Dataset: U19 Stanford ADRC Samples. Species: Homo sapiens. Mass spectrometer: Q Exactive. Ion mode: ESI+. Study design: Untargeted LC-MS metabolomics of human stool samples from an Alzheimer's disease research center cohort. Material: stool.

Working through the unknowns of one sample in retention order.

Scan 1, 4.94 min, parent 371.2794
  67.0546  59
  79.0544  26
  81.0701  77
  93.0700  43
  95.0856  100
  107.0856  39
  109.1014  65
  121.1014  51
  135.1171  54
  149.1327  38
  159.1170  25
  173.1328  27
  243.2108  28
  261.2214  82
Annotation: The ion is C21H39O5+. (p = 0.99).
Fragment ions: 261.2214: C18H29O+ | 243.2108: C18H27+ | 173.1328: C13H17+ | 159.1170: C12H15+ | 149.1327: C11H17+ | 135.1171: C10H15+ | 121.1014: C9H13+ | 109.1014: C8H13+ | 107.0856: C8H11+ | 95.0856: C7H11+ | 93.0700: C7H9+ | 81.0701: C6H9+ | 79.0544: C6H7+ | 67.0546: C5H7+

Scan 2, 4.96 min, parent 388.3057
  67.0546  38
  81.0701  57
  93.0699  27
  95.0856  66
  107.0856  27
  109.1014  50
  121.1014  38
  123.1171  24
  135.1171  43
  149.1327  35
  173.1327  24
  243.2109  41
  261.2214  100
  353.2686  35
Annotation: Ion C21H42NO5+, likely [M+NH4]+ of C21H38O5; structure open. (p = 0.95).
Fragment ions: 353.2686: C21H37O4+ (loss of H2O + NH3) | 261.2214: C18H29O+ | 243.2109: C18H27+ | 173.1327: C13H17+ | 149.1327: C11H17+ | 135.1171: C10H15+ | 123.1171: C9H15+ | 121.1014: C9H13+ | 109.1014: C8H13+ | 107.0856: C8H11+ | 95.0856: C7H11+ | 93.0699: C7H9+ | 81.0701: C6H9+ | 67.0546: C5H7+

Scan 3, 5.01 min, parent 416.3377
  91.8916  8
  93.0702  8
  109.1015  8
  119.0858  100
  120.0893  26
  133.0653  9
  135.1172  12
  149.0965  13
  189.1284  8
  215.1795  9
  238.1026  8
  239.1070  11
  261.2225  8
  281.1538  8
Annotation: Best ion formula, uncertain: C23H46NO5+. (p = 0.63).
Fragment ions: 215.1795: C16H23+ | 189.1284: C13H17O+ | 149.0965: C10H13O+ | 135.1172: C10H15+ | 133.0653: C9H9O+ | 119.0858: C9H11+ | 109.1015: C8H13+ | 93.0702: C7H9+

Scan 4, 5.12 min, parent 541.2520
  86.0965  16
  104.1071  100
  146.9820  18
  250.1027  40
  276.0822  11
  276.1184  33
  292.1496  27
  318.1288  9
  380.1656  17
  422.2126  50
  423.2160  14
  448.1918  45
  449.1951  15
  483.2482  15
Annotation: Likely atorvastatin lactone, CC(C)c1c(C(=O)Nc2ccccc2)c(-c2ccccc2)c(-c2ccc(F)cc2)n1CCC1CC(O)CC(=O)O1 (C33H33FN2O4, [M+H]+). (p = 0.74).
Ranked candidates for C33H33FN2O4 [M+H]+: atorvastatin lactone, CC(C)c1c(C(=O)Nc2ccccc2)c(-c2ccccc2)c(-c2ccc(F)cc2)n1CCC1CC(O)CC(=O)O1 74% | CC(C)c1c(C(=O)Nc2ccccc2)c(-c2ccccc2)c(-c2ccc(F)cc2)n1CCC(O)CC=CC(=O)O 9% | none of these 17%
Fragment ions: 292.1496: C20H19FN+ | 276.1184: C19H15FN+ | 250.1027: C17H13FN+ | 104.1071: C5H14NO+ | 86.0965: C5H12N+

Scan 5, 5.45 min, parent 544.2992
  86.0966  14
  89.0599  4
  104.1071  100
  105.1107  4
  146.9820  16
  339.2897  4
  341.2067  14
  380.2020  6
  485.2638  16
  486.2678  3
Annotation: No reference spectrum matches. No formula scored well. Fragments with one fitting formula: 104.1071 C5H14NO+, 86.0966 C5H12N+.

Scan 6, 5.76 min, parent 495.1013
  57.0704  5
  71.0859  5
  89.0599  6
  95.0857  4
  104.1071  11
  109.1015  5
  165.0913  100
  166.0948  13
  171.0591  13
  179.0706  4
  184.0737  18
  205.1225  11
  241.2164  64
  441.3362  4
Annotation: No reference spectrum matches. No formula scored well. Fragments with one fitting formula: 104.1071 C5H14NO+, 89.0599 C4H9O2+, 71.0859 C5H11+, 57.0704 C4H9+.

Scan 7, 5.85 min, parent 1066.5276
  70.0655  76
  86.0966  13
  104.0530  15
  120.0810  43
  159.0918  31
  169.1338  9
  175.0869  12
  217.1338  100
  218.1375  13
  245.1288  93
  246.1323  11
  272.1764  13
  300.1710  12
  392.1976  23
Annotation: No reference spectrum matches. No formula scored well. Fragments with one fitting formula: 169.1338 C9H17N2O+, 159.0918 C10H11N2+, 120.0810 C8H10N+, 86.0966 C5H12N+, 70.0655 C4H8N+.

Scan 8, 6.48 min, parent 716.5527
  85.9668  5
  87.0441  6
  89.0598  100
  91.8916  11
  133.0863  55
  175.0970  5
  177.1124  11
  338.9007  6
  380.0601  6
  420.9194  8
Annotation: Ion C36H78NO12+, likely [M+NH4]+ of C36H74O12; structure open. (p = 0.74).
Ranked candidates for C36H74O12 [M+NH4]+: CCCCCCCCCCCCCCOCCOCCOCCOCCOCCOCCOCCOCCOCCOCCOCCO 46% | none of these 54%
Fragment ions: 177.1124: C8H17O4+ | 175.0970: C8H15O4+ | 133.0863: C6H13O3+ | 89.0598: C4H9O2+ | 87.0441: C4H7O2+

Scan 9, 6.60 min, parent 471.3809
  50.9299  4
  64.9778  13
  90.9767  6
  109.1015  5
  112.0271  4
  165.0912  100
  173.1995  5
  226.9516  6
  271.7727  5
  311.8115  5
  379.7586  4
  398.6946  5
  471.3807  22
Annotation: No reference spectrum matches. Candidate ion formulas, none certain: C26H51N2O5+, score 0.10. Fragments with one fitting formula: 109.1015 C8H13+.

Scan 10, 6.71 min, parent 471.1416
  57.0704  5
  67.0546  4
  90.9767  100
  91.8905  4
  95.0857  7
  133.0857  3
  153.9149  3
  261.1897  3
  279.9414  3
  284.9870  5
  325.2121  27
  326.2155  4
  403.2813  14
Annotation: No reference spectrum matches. No formula scored well. Fragments with one fitting formula: 95.0857 C7H11+, 57.0704 C4H9+.

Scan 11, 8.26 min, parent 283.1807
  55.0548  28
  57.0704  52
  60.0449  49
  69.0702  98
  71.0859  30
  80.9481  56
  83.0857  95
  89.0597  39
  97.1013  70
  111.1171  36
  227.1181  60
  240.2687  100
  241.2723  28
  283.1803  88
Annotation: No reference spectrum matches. No formula scored well. Precursor loses C4H8 to 227.1181. Fragments with one fitting formula: 111.1171 C8H15+, 97.1013 C7H13+, 83.0857 C6H11+, 71.0859 C5H11+, 69.0702 C5H9+, 60.0449 C2H6NO+, 57.0704 C4H9+, 55.0548 C4H7+.

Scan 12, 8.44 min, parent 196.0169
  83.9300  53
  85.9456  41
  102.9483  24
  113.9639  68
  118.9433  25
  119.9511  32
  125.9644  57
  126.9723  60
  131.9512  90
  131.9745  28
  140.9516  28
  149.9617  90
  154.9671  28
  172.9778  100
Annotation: Likely inorganic or metal-containing ion. (p = 0.80)
